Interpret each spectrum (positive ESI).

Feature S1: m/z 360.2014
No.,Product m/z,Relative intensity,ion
1,50.894,34,
2,71.100,33,
3,74.096,32,C4H12N+
4,88.112,100,C5H14N+
5,99.044,69,C5H7O2+
6,209.257,35,
7,323.719,35,
8,332.112,38,
Call: Best ion formula, uncertain: C17H30NO7+. This scan alone may not settle the call. The spectrum may be mixed. RT 28.1 min. Collision energy 30.

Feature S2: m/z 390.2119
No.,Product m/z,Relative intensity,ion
1,88.112,100,C5H14N+
2,113.060,42,C6H9O2+
3,149.024,45,C8H5O3+
4,158.848,38,
5,169.086,56,C9H13O3+
6,380.809,50,
Call: Best ion formula, uncertain: C18H32NO8+. This scan alone may not settle the call. The spectrum may be mixed. RT 28.1 min. Collision energy 30.

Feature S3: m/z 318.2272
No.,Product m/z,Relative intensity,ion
1,52.899,26,
2,97.065,100,C6H9O+
3,99.044,62,C5H7O2+
4,111.984,31,
5,113.060,39,C6H9O2+
6,115.075,77,C6H11O2+
7,157.085,48,C8H13O3+
8,192.020,28,
9,300.671,29,
Call: Best ion formula, uncertain: C16H32NO5+. The spectrum may be mixed. RT 28.1 min. Collision energy 30.

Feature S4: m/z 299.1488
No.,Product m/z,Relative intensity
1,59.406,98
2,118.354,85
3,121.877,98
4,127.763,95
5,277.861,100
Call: Best ion formula, uncertain: C15H23O6+. Another ion of the same compound would help confirm this. Much of the strong signal is not assigned to this ion. The spectrum may be mixed. RT 28.1 min. Collision energy 30.

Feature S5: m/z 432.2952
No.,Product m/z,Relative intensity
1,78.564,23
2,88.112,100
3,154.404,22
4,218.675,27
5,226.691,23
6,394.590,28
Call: Best ion formula, uncertain: C22H42NO7+. This scan alone may not settle the call. Much of the strong signal is not assigned to this ion. The spectrum may be mixed. RT 28.1 min. Collision energy 30.

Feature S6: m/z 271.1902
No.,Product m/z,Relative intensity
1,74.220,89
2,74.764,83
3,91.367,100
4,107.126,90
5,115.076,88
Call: Best ion formula, uncertain: C15H27O4+. Another ion of the same compound would help confirm this. Much of the strong signal is not assigned to this ion. The spectrum may be mixed. RT 28.1 min. Collision energy 30.

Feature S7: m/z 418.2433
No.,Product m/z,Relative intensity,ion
1,57.519,32,
2,59.060,40,
3,74.096,50,C4H12N+
4,88.112,100,C5H14N+
5,112.364,34,
6,322.512,35,
Call: Best ion formula, uncertain: C20H36NO8+. Another ion of the same compound would help confirm this. The spectrum may be mixed. RT 28.1 min. Collision energy 30.

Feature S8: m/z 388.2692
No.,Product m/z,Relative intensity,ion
1,53.168,21,
2,54.549,21,
3,61.078,23,
4,88.112,100,C5H14N+
5,100.722,21,
Call: Best ion formula, uncertain: C20H38NO6+. This scan alone may not settle the call. The spectrum may be mixed. RT 28.1 min. Collision energy 30.

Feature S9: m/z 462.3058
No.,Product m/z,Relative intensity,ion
1,59.060,48,
2,74.096,51,C4H12N+
3,88.112,100,C5H14N+
4,97.065,56,C6H9O+
5,99.044,45,C5H7O2+
6,102.128,45,C6H16N+
7,113.060,58,C6H9O2+
8,153.199,41,
9,248.799,41,
10,288.898,44,
Call: Best ion formula, uncertain: C23H44NO8+. Another ion of the same compound would help confirm this. The spectrum may be mixed. RT 28.1 min. Collision energy 30.

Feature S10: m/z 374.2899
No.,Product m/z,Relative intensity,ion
1,70.070,41,
2,74.096,71,C4H12N+
3,88.112,100,C5H14N+
4,169.086,73,C9H13O3+
5,192.121,37,
Call: Best ion formula, uncertain: C20H40NO5+. The spectrum may be mixed. RT 28.2 min. Collision energy 30.
Structure candidates for C20H36O5 [M+NH4]+, most likely first: PGF1alpha (LMFA03010137), CCCCCC(O)C=CC1C(O)CC(O)C1CCCCCCC(=O)O, p=0.30 | something else, p=0.70

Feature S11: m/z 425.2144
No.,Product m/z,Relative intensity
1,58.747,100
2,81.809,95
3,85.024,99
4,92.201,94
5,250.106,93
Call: Best ion formula, uncertain: C20H34NaO8+. Another ion of the same compound would help confirm this. Much of the strong signal is not assigned to this ion. The spectrum may be mixed. RT 28.2 min. Collision energy 30.

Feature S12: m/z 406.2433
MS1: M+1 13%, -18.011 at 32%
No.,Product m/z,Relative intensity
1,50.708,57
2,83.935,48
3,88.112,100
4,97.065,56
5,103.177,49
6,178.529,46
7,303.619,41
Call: Best ion formula, uncertain: C19H36NO8+. This scan alone may not settle the call. Much of the strong signal is not assigned to this ion. RT 28.2 min. Collision energy 30.

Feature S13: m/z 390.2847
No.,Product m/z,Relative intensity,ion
1,74.097,67,C4H12N+
2,88.112,99,C5H14N+
3,120.223,44,
4,138.297,45,
5,149.023,100,C8H5O3+
Call: Composition C20H40NO6+; not identified further. Another ion of the same compound would help confirm this. The spectrum may be mixed. RT 28.2 min. Collision energy 30.

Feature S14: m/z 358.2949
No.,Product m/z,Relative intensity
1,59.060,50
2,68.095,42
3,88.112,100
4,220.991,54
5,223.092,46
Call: Best ion formula, uncertain: C20H40NO4+. Much of the strong signal is not assigned to this ion. The spectrum may be mixed. RT 28.2 min. Collision energy 30.

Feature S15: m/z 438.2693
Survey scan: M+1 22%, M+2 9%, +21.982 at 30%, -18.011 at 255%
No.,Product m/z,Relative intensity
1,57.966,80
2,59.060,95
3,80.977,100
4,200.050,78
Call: Best ion formula, uncertain: C20H40NO9+. Another ion of the same compound would help confirm this. Much of the strong signal is not assigned to this ion. RT 28.2 min. Collision energy 30.

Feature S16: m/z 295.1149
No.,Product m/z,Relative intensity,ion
1,123.080,33,C8H11O+
2,137.096,30,C9H13O+
3,155.954,23,
4,295.116,100,C13H20NaO6+ (precursor)
Call: Likely formula C13H20O6 ([M+Na]+, ion C13H20NaO6+). Another ion of the same compound would help confirm this. The spectrum may be mixed. RT 28.2 min. Collision energy 30.

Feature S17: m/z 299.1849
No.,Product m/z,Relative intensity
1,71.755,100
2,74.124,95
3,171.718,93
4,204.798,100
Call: Best ion formula, uncertain: C16H27O5+. Another ion of the same compound would help confirm this. Much of the strong signal is not assigned to this ion. The spectrum may be mixed. RT 28.3 min. Collision energy 30.

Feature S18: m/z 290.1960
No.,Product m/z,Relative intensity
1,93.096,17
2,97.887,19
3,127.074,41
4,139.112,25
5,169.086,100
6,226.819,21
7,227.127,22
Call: Best ion formula, uncertain: C14H28NO5+. This scan alone may not settle the call. Much of the strong signal is not assigned to this ion. The spectrum may be mixed. RT 28.3 min. Collision energy 30.

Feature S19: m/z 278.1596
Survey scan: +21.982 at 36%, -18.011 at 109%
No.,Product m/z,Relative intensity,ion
1,97.065,49,C6H9O+
2,100.858,29,
3,115.076,100,C6H11O2+
4,127.101,31,
5,185.988,25,
Call: Best ion formula, uncertain: C12H24NO6+. RT 28.3 min. Collision energy 30.

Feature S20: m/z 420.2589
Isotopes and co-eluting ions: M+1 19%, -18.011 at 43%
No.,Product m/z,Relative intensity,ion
1,59.060,90,
2,60.081,50,
3,74.096,99,
4,88.112,89,
5,95.085,34,C7H11+
6,97.065,100,C6H9O+
7,99.044,100,C5H7O2+
8,99.080,25,C6H11O+
9,101.059,56,C5H9O2+
10,102.128,31,
11,109.065,33,C7H9O+
12,109.100,26,C8H13+
13,111.080,43,C7H11O+
14,113.059,87,C6H9O2+
15,115.075,67,C6H11O2+
16,121.101,19,C9H13+
17,123.080,76,C8H11O+
18,131.070,18,C6H11O3+
19,137.096,24,C9H13O+
20,139.076,19,C8H11O2+
21,157.086,33,C8H13O3+
22,169.086,34,C9H13O3+
Call: Best ion formula, uncertain: C20H38NO8+. RT 28.3 min. Collision energy 30.

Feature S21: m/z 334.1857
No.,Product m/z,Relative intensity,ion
1,59.049,30,C3H7O+
2,67.049,24,
3,93.070,22,C7H9+
4,95.085,39,C7H11+
5,97.065,100,C6H9O+
6,99.044,47,C5H7O2+
7,101.060,69,C5H9O2+
8,109.065,30,C7H9O+
9,113.060,73,C6H9O2+
10,115.076,37,C6H11O2+
11,123.080,26,C8H11O+
12,131.070,46,C6H11O3+
13,137.097,32,C9H13O+
14,149.060,34,C9H9O2+
15,169.084,25,
Call: Likely formula C15H24O7 ([M+NH4]+, ion C15H28NO7+). The spectrum may be mixed. RT 28.4 min. Collision energy 30.

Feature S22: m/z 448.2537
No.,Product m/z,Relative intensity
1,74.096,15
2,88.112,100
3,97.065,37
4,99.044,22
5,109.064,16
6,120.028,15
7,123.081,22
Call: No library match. No confident formula. Fragments with one fitting formula: 99.044 C5H7O2+, 97.065 C6H9O+, 88.112 C5H14N+, 74.096 C4H12N+. The spectrum may be mixed. RT 28.4 min. Collision energy 30.

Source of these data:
Organism or sample type: Caenorhabditis elegans
Mass spectrometer: Thermo Orbitrap ID-X Tribrid
Study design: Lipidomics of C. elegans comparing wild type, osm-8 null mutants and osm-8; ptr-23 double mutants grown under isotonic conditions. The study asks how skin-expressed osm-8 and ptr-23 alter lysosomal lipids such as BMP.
This injection: material: whole worms (day 1 adults); time: day 1 adult; medium: NGM plates with OP50, 51 mM NaCl; genotype: wild type; method: positive mode lipidomics, C18
Title: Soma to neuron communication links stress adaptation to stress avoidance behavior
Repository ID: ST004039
